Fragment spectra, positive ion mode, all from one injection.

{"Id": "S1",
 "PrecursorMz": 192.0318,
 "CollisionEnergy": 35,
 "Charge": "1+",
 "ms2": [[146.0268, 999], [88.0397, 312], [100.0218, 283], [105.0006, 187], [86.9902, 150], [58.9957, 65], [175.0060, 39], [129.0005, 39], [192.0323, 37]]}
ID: Tentatively 2-methyl-1,3-thiazolidine-2,4-dicarboxylic acid, CC1(C(=O)O)NC(C(=O)O)CS1 (C6H9NO4S, [M+H]+). Class: Carboxylic acids and derivatives. Eluted at 476 s.
Structure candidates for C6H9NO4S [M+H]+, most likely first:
2-methyl-1,3-thiazolidine-2,4-dicarboxylic acid, CC1(C(=O)O)NC(C(=O)O)CS1: 0.50
2-(carboxymethyl)-1,3-thiazolidine-4-carboxylic acid, O=C(O)CC1NC(C(=O)O)CS1: 0.08
2-methyl-1,3-thiazolidine-2,5-dicarboxylic acid, CC1(C(=O)O)NCC(C(=O)O)S1: 0.05
thiomorpholine-3,5-dicarboxylic acid, O=C(O)C1CSCC(C(=O)O)N1: 0.04
none of these: 0.33
Peak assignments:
m/z 58.9957 C2H3S+
m/z 86.9902 C3H3OS+
m/z 88.0397 C3H6NO2+
m/z 100.0218 C4H6NS+
m/z 105.0006 C3H5O2S+
m/z 146.0268 C5H8NO2S+
m/z 192.0323 precursor

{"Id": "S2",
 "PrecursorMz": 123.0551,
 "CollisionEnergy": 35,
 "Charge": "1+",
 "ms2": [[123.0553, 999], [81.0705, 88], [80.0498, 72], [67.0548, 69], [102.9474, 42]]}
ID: C6H7N2O+; most likely C6H6N2O as [M+H]+. No structure assigned. A better scan would help confirm this. Eluted at 487 s.
Structure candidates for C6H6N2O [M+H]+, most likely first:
Nicotinamide, NC(=O)c1cccnc1: 0.30
Isonicotinamide, NC(=O)c1ccncc1: 0.30
none of these: 0.40
Peak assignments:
m/z 67.0548 C5H7+
m/z 80.0498 C5H6N+
m/z 123.0553 precursor

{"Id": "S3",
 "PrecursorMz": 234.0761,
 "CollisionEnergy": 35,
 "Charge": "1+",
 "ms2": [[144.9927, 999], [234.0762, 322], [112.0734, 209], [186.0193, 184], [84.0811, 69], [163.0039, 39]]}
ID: Tentatively C[N+](C)(CCO)CCCS(=O)(=O)[O-] (C7H17NO4S, [M+Na]+). Class: Organic sulfonic acids and derivatives. Eluted at 523 s.
Structure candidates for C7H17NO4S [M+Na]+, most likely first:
C[N+](C)(CCO)CCCS(=O)(=O)[O-]: 0.53
none of these: 0.47
Peak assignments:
m/z 84.0811 C5H10N+
m/z 112.0734 C4H11NNaO+
m/z 144.9927 C3H6NaO3S+
m/z 234.0762 precursor

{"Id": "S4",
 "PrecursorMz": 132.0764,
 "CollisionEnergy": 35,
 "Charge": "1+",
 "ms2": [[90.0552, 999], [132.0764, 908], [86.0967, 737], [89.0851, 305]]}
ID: C4H10N3O2+; most likely C4H9N3O2 as [M+H]+. No structure assigned. Eluted at 568 s.

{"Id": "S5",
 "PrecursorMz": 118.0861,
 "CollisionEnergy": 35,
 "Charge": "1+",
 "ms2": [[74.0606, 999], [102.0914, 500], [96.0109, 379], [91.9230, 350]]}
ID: Ion formula C5H12NO2+; adduct and structure open. Eluted at 571 s.

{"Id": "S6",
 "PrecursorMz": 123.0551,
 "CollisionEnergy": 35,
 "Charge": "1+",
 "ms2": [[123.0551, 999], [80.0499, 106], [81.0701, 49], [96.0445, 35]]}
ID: Tentatively Nicotinamide, NC(=O)c1cccnc1 or a related isomer (C6H6N2O, [M+H]+). Class: Pyridines and derivatives. Eluted at 574 s.
Structure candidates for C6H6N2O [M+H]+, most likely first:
Nicotinamide, NC(=O)c1cccnc1: 0.45
Isonicotinamide, NC(=O)c1ccncc1: 0.05
none of these: 0.50
Peak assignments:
m/z 80.0499 C5H6N+
m/z 96.0445 C5H6NO+
m/z 123.0551 precursor

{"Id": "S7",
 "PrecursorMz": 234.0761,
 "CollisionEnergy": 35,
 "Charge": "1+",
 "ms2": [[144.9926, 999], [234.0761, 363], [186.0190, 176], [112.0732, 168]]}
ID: Tentatively C[N+](C)(CCO)CCCS(=O)(=O)[O-] (C7H17NO4S, [M+Na]+). Class: Organic sulfonic acids and derivatives. Eluted at 575 s.
Structure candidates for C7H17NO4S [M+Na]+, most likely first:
C[N+](C)(CCO)CCCS(=O)(=O)[O-]: 0.53
none of these: 0.47
Peak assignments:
m/z 112.0732 C4H11NNaO+
m/z 144.9926 C3H6NaO3S+
m/z 234.0761 precursor

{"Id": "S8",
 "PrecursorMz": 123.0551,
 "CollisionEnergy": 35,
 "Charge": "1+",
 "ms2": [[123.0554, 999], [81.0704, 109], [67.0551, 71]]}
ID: Ion formula C6H7N2O+; adduct and structure open. A better scan would help confirm this. Eluted at 622 s.

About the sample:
Sample origin: Mus musculus
Instrument: Thermo Q Exactive Orbitrap
Sample metadata: material: placenta; genotype: Akita (diabetic dam); method: HILIC, polarity switching, 13C-glucose tracing; chromatography: HILIC; SeQuant ZIC-HILIC (150 x 2.1mm,5um)
Data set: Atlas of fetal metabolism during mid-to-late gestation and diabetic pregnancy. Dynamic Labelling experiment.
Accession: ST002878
